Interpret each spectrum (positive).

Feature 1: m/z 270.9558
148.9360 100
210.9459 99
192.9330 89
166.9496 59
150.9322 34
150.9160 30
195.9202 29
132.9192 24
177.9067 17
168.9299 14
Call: Reads as inorganic or metal-containing ion. (p = 0.80). Retention 584 s.

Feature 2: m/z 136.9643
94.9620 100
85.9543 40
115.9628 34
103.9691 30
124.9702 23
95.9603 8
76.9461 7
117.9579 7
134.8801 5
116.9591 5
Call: Reads as inorganic or metal-containing ion. (p = 0.80). Retention 591 s.

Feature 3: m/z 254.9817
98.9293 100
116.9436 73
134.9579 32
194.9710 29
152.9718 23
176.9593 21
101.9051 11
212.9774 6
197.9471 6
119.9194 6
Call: Reads as inorganic or metal-containing ion. (p = 0.80). Retention 313 s.

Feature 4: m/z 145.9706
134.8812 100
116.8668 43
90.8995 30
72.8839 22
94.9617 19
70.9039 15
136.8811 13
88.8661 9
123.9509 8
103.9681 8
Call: Reads as inorganic or metal-containing ion. (p = 0.80). Retention 581 s.

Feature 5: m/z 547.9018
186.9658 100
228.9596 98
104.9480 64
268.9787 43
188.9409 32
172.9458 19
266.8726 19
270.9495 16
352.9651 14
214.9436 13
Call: Reads as inorganic or metal-containing ion. (p = 0.65). Retention 561 s.

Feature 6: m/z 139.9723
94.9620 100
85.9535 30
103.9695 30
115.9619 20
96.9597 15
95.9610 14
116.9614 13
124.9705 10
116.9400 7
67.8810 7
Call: Reads as inorganic or metal-containing ion. (p = 0.80). Retention 596 s.

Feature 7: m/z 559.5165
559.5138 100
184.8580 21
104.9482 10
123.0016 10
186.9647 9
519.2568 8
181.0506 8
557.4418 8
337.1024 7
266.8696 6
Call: Reads as inorganic or metal-containing ion. A better scan would help confirm this. (p = 0.77). Retention 446 s.

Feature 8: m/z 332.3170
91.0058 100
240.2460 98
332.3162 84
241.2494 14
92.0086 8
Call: Candidate ion formulas, none certain: C19H42NO3+ (54% of fragment height). Retention 368 s.

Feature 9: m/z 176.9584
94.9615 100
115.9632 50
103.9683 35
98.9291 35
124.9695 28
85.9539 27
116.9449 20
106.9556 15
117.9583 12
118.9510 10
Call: Reads as inorganic or metal-containing ion. (p = 0.80). Retention 287 s.

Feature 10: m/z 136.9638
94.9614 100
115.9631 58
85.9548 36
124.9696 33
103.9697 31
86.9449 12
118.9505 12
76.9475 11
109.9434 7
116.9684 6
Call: Reads as inorganic or metal-containing ion. (p = 0.80). Retention 285 s.

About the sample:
Organism: Bacteroides thetaiotaomicron
MS platform: impact HD
Study design: Human gut bacteria were grown anaerobically in diluted BHI supplemented with coffee extract or a chemical mixture to study microbial biotransformation. Cultures of four species are compared with uninoculated medium controls and unsupplemented cultures.
Preparation in this study: Cultures in diluted BHI, anaerobic, 48 h; extracted with 50% methanol-water; UltiMate 3000 UPLC, Kinetex C18 column (50x2.1 mm, 1.7 um), Maxis Impact Q-TOF, ESI positive mode.
Run details: medium: diluted BHI; extract: 50% methanol-water; setting: anaerobic; treatment: no supplement (control); time: 48 h; strain: VPI-5482
Dataset: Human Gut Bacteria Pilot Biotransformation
